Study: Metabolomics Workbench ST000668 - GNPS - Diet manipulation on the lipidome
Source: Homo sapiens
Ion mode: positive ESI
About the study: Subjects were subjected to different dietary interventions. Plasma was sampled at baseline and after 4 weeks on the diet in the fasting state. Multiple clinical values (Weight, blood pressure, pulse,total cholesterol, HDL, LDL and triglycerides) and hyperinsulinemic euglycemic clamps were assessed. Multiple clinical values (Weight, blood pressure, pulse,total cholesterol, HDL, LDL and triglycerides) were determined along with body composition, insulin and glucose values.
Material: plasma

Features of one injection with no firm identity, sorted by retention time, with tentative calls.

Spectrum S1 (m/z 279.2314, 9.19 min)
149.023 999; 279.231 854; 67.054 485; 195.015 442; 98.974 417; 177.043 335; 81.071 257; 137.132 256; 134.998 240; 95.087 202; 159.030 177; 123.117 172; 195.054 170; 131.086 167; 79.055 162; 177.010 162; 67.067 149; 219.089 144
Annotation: By mass alone: 137.132 C10H17+, 123.117 C9H15+, 67.054 C5H7+. No formula scored well. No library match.

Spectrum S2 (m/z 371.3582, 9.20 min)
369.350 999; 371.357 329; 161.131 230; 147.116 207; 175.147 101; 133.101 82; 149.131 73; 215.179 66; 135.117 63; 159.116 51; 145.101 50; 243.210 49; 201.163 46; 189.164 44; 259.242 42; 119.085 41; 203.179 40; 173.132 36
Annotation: By mass alone: 161.131 C12H17+, 159.116 C12H15+, 147.116 C11H15+, 135.117 C10H15+, 133.101 C10H13+. No formula scored well. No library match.

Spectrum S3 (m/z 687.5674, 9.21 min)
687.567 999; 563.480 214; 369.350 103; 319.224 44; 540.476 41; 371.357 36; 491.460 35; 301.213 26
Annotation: Tentatively the lipid CE 18:2;O (C45H76O3, [M+Na]+).

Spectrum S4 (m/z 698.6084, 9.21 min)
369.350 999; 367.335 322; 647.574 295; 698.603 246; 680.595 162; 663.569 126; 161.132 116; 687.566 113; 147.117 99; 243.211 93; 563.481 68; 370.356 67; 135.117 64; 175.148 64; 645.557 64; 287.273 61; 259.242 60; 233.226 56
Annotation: Neutral losses: H2O to 680.595, H2O + NH3 to 663.569. C45H80NO4+; most likely C45H76O4 as [M+NH4]+. No structure assigned. Likely class: Steroids and steroid derivatives.

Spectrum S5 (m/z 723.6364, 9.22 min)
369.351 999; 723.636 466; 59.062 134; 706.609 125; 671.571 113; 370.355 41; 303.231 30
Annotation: Neutral losses: NH3 to 706.609. Best ion formula, uncertain: C47H83N2O3+. This ion alone may not settle the call.

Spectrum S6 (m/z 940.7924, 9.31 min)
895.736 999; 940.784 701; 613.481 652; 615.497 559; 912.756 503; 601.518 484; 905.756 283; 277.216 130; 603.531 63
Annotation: Neutral losses: H2O + NH3 to 905.756, C2H7N to 895.736. No formula scored well. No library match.

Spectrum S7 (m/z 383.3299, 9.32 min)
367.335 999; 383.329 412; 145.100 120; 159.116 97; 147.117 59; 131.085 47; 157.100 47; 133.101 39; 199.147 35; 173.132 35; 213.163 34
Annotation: Composition C27H43O+; not identified further.

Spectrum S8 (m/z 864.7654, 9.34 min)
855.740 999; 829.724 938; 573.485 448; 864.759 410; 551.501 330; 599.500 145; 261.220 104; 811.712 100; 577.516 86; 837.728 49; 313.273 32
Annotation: Best ion formula, uncertain: C53H102NO7+.

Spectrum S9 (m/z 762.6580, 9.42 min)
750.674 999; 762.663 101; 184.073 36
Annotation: Composition C47H88NO6+; not identified further. A better scan would help confirm this. Much of the strong signal is not assigned to this ion.

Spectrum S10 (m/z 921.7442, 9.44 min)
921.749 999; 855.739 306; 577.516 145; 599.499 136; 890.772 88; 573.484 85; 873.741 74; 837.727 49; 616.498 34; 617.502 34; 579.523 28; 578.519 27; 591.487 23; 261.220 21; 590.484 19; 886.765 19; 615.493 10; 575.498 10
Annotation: Best ion formula, uncertain: C57H102NaO7+.

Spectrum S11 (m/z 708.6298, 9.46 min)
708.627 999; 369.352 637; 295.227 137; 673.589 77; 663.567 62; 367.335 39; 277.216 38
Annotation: [M+NH4]+ of C47H78O3; a weak lead is CCCCCc1oc(CCCCCCCCC(=O)OC2CCC3(C)C(=CCC4C3CCC3(C)C(C(C)CCCC(C)C)CCC43)C2)c(C)c1C or something close to it. Likely class: Steroids and steroid derivatives.
Candidates for C47H78O3 [M+NH4]+, with the chance of each: 0.07 CCCCCc1oc(CCCCCCCCC(=O)OC2CCC3(C)C(=CCC4C3CCC3(C)C(C(C)CCCC(C)C)CCC43)C2)c(C)c1C | 0.06 CCCCCCc1cc(C)c(CCCCCCCCC(=O)OC2CCC3(C)C(=CCC4C3CCC3(C)C(C(C)CCCC(C)C)CCC43)C2)o1 | 0.04 CCCc1oc(CCCCCCCCCCC(=O)OC2CCC3(C)C(=CCC4C3CCC3(C)C(C(C)CCCC(C)C)CCC43)C2)c(C)c1C | 0.83 none of these

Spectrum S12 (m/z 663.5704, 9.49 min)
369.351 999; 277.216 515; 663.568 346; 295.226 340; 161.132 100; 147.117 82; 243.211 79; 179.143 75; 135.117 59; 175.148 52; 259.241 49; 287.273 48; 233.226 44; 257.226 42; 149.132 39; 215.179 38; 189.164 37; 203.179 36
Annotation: C45H75O3+; most likely C45H74O3 as [M+H]+. No structure assigned. Likely class: Steroids and steroid derivatives.
Candidates for C45H74O3 [M+H]+, with the chance of each: 0.14 CCCCCc1oc(CCCCCCC(=O)OC2CCC3(C)C(=CCC4C3CCC3(C)C(C(C)CCCC(C)C)CCC43)C2)c(C)c1C | 0.86 none of these

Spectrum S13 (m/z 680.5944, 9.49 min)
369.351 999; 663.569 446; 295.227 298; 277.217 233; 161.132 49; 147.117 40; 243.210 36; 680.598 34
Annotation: Neutral losses: NH3 to 663.569. [M+NH4]+ of C45H74O3; a weak lead is CCCc1oc(CCCCCCCCC(=O)OC2CCC3(C)C(=CCC4C3CCC3(C)C(C(C)CCCC(C)C)CCC43)C2)c(C)c1C or something close to it. Likely class: Steroids and steroid derivatives.
Candidates for C45H74O3 [M+NH4]+, with the chance of each: 0.14 CCCCCc1oc(CCCCCCC(=O)OC2CCC3(C)C(=CCC4C3CCC3(C)C(C(C)CCCC(C)C)CCC43)C2)c(C)c1C | 0.10 CCCc1oc(CCCCCCCCC(=O)OC2CCC3(C)C(=CCC4C3CCC3(C)C(C(C)CCCC(C)C)CCC43)C2)c(C)c1C | 0.76 none of these

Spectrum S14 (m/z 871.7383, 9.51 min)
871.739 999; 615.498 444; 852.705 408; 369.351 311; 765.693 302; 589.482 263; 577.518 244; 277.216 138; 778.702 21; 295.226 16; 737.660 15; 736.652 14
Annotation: Best ion formula, uncertain: C55H99O7+.

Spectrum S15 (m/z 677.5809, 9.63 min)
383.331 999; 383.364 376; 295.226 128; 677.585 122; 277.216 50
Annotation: Best ion formula, uncertain: C41H77N2O5+. Much of the strong signal is not assigned to this ion.

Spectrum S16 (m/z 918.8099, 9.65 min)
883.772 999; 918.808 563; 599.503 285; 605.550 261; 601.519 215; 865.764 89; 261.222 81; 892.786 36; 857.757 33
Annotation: Neutral losses: H2O + NH3 to 883.772. Best ion formula, uncertain: C57H108NO7+.

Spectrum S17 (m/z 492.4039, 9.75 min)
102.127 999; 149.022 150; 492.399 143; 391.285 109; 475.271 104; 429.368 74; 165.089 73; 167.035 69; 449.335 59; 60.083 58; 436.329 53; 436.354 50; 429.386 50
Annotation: Best ion formula, uncertain: C30H54NO4+. A better scan would help confirm this.

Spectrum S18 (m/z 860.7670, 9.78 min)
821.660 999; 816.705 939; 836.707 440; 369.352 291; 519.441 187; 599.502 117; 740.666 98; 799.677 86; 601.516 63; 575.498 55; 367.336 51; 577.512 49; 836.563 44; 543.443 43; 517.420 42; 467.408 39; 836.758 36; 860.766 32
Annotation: Best ion formula, uncertain: C54H102NO6+. Much of the strong signal is not assigned to this ion.

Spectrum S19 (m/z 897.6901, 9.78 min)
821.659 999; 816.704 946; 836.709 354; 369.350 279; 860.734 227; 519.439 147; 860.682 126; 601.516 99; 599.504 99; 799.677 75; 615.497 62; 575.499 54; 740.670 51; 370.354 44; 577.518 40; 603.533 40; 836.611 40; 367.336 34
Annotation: Best ion formula, uncertain: C57H94NaO6+. A better scan would help confirm this.

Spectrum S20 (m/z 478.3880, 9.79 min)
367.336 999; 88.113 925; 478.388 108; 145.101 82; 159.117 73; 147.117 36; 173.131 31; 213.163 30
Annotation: Best ion formula, uncertain: C29H52NO4+. Likely class: Steroids and steroid derivatives.

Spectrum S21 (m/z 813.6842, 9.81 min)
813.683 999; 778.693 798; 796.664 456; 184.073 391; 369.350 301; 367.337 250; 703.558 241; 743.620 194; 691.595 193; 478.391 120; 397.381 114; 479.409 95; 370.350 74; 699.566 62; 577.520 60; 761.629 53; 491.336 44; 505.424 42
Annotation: Best ion formula, uncertain: C47H94N2O6P+.

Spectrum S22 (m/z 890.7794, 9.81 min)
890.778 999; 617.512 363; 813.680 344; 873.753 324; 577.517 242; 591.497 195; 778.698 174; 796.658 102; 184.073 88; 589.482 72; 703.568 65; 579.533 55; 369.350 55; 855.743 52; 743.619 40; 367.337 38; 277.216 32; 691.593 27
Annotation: Neutral losses: NH3 to 873.753, H2O + NH3 to 855.743. Best ion formula, uncertain: C55H104NO7+.

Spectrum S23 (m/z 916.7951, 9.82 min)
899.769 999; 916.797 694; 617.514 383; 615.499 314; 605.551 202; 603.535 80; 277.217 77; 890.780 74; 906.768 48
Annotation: Neutral losses: NH3 to 899.769. Best ion formula, uncertain: C57H106NO7+.

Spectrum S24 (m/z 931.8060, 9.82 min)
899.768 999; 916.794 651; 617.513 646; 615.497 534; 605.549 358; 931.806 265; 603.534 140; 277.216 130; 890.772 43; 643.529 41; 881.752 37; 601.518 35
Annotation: Best ion formula, uncertain: C57H107N2O7+. This ion alone may not settle the call.

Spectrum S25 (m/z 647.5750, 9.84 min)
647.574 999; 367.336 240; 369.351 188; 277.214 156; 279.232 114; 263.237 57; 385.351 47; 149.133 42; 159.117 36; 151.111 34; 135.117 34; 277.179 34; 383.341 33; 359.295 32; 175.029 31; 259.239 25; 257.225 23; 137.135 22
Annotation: Probably CE 18:3, C45H74O2, as [M+H]+.
